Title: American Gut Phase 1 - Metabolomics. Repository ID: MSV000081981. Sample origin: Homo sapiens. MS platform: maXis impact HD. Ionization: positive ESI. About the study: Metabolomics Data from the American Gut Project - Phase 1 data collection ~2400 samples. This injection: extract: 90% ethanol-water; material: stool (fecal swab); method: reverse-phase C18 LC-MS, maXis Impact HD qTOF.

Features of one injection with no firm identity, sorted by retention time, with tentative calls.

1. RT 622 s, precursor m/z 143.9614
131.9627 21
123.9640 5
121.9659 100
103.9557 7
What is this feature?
Likely inorganic or metal-containing ion.

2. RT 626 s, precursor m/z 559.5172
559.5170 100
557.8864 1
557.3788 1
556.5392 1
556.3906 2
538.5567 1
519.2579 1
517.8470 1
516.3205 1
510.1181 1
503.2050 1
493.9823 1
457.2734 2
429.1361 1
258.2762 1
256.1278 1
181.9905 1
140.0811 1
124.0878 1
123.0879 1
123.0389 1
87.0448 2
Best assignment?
Tentative composition C34H68N2NaO2+. This ion alone may not settle the call.

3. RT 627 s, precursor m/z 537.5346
537.5356 51 C34H69N2O2+ (precursor)
300.3103 3
299.3034 14 C18H39N2O+
283.2834 19
282.2791 100 C18H36NO+
281.2964 17
Best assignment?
[M+H]+ of C34H68N2O2; a weak lead is N-[2-(hexadecanoylamino)ethyl]hexadecanamide, CCCCCCCCCCCCCCCC(=O)NCCNC(=O)CCCCCCCCCCCCCCC or something close to it.
Possible structures for C34H68N2O2 [M+H]+ (probability): N-[2-(hexadecanoylamino)ethyl]hexadecanamide, CCCCCCCCCCCCCCCC(=O)NCCNC(=O)CCCCCCCCCCCCCCC (0.68); not listed (0.32)

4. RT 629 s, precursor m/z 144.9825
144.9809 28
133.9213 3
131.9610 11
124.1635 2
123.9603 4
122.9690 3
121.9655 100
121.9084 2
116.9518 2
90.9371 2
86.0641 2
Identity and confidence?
Likely inorganic or metal-containing ion.

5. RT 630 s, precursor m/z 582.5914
580.3645 8
579.3513 24
579.2443 10
565.9859 8
562.5624 7
556.1649 10
541.4260 9
538.5398 52
537.5337 99 C34H69N2O2+ (loss of C2H7N)
537.4875 12
534.5557 7
510.1514 7
448.3188 11
417.2476 7
299.3021 19
283.2872 11
282.2783 100 C18H36NO+
281.2928 8 C18H37N2+
211.0136 6
185.1320 11 C14H17+
109.1015 7 C8H13+
81.0344 9
Annotation?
[M+NH4]+ of C36H72N2O2; a weak lead is N-[2-(hexadecanoylamino)ethyl]octadecanamide, CCCCCCCCCCCCCCCCCC(=O)NCCNC(=O)CCCCCCCCCCCCCCC or something close to it.
Possible structures for C36H72N2O2 [M+NH4]+ (probability): N-[2-(hexadecanoylamino)ethyl]octadecanamide, CCCCCCCCCCCCCCCCCC(=O)NCCNC(=O)CCCCCCCCCCCCCCC (0.69); not listed (0.31)

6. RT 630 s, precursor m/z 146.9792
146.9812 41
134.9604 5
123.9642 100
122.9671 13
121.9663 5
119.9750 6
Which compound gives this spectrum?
Likely inorganic or metal-containing ion.
